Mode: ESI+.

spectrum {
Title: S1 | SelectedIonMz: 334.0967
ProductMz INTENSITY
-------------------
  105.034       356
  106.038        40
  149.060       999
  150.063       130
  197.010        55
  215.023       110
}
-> No formula scored well. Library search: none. RT = 458 s

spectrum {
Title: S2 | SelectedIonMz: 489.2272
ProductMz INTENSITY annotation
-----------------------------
   83.049        27
  105.070       999   C8H9+
  106.073       108
  111.045        39
  119.049       136  C8H7O+
  121.065        93  C8H9O+
  129.056        35
  249.112       176 C14H17O4+
  487.281        27
  487.361       759
}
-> Best ion formula, uncertain: C30H33O6+. Another ion of the same compound would help confirm this. Confidence 0.81. RT = 460 s

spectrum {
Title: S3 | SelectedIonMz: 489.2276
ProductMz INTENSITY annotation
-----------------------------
   85.030        28
  105.034        30
  105.070       999   C8H9+
  106.072        88
  111.044        49 C6H7O2+
  119.049       124  C8H7O+
  121.066       121  C8H9O+
  129.056        30
  249.112        88 C14H17O4+
  487.361       221
}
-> Best ion formula, uncertain: C30H33O6+. Another ion of the same compound would help confirm this. Confidence 0.82. RT = 463 s

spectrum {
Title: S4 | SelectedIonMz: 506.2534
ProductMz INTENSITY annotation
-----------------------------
  105.070       999   C8H9+
  106.073        69
  111.044        66 C6H7O2+
  119.050       202  C8H7O+
  121.064        70  C8H9O+
  129.052        64
  215.025        49
  249.112       314 C14H17O4+
  250.115        64
  337.106        89 C20H17O5+
}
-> Tentatively Cc1ccc(C2OCC(C3OC(c4ccc(C)cc4)OC4COC(c5ccc(C)cc5)OC43)O2)cc1 or a related isomer (C30H32O6, [M+NH4]+). Confidence 0.51. RT = 463 s.
Possible structures for C30H32O6 [M+NH4]+ (probability): Cc1ccc(C2OCC(C3OC(c4ccc(C)cc4)OC4COC(c5ccc(C)cc5)OC43)O2)cc1 (19%); not listed (81%)

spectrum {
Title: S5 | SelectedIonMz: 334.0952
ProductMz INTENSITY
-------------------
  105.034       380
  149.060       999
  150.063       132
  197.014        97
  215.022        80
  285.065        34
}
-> Candidate ion formulas, none certain: C15H17N3O4P+, score 0.10. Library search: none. RT = 465 s

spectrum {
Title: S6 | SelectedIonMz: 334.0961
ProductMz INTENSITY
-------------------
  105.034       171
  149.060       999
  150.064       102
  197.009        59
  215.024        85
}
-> No formula scored well. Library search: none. RT = 478 s

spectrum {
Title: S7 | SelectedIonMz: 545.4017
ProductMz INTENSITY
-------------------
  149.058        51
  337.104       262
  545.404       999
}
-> Best ion formula, uncertain: C28H58NaO8+. Another ion of the same compound would help confirm this. RT = 480 s

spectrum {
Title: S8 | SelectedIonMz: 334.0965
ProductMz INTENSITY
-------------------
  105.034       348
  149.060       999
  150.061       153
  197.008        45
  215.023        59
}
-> No formula scored well. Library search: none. RT = 481 s

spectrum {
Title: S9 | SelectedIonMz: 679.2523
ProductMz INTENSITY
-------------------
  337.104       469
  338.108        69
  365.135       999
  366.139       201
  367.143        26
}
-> Candidate ion formulas, none certain: C40H39O10+, score 0.18. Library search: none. RT = 487 s

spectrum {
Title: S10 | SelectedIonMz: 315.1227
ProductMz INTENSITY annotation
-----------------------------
  105.034       349  C7H5O+
  149.060       999 C9H9O2+
  150.064       102
  151.066        21
}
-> Likely Diethylene glycol dibenzoate, O=C(OCCOCCOC(=O)c1ccccc1)c1ccccc1 or a close isomer (C18H18O5, [M+H]+). Confidence 0.89. RT = 525 s.
Possible structures for C18H18O5 [M+H]+ (probability): Diethylene glycol dibenzoate, O=C(OCCOCCOC(=O)c1ccccc1)c1ccccc1 (42%); not listed (58%)

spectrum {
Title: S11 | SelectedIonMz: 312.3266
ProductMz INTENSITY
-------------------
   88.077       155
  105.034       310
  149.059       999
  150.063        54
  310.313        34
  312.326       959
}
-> Ion formula C20H42NO+; adduct and structure open. A better scan would help confirm this. RT = 535 s

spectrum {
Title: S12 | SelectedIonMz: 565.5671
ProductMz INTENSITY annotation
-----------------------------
  281.294       218 C18H37N2+
  282.279       806 C18H36NO+
  283.283       211
  299.305       299 C18H39N2O+
  309.327       168 C20H41N2+
  310.309       999 C20H40NO+
  311.314       181
  327.337       281 C20H43N2O+
  337.103       225
  565.569       101 C36H73N2O2+ (precursor)
}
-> Likely N-[2-(hexadecanoylamino)ethyl]octadecanamide, CCCCCCCCCCCCCCCCCC(=O)NCCNC(=O)CCCCCCCCCCCCCCC or a close isomer (C36H72N2O2, [M+H]+). Class: Fatty Acyls. Confidence 0.73. RT = 559 s.
Possible structures for C36H72N2O2 [M+H]+ (probability): N-[2-(hexadecanoylamino)ethyl]octadecanamide, CCCCCCCCCCCCCCCCCC(=O)NCCNC(=O)CCCCCCCCCCCCCCC (73%); not listed (27%)

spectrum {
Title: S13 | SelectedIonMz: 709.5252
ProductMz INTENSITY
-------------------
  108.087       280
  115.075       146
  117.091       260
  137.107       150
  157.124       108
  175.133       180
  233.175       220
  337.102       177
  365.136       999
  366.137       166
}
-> By mass alone: 157.124 C9H17O2+. No formula scored well. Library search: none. RT = 563 s

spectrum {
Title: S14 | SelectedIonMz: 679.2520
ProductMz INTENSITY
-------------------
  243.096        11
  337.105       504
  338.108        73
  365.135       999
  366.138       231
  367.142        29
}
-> Candidate ion formulas, none certain: C40H39O10+, score 0.14. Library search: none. RT = 582 s

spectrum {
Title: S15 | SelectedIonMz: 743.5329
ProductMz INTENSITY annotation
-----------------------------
  184.074       999 C5H15NO4P+
  233.171       532
  337.106       671
  409.270       660
  438.287       508
  447.298       678
  496.835       799
  505.338       446 C25H50N2O6P+
  563.382       411 C28H56N2O7P+
  621.420       439 C31H62N2O8P+
}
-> A weak lead: PC 32:4, C40H72NO8P, [M+NH4]+. Confidence 0.51. RT = 592 s

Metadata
Acquired on: maXis
Method: C18 RP-UPLC maXis Impact positive mode
Run type: blank
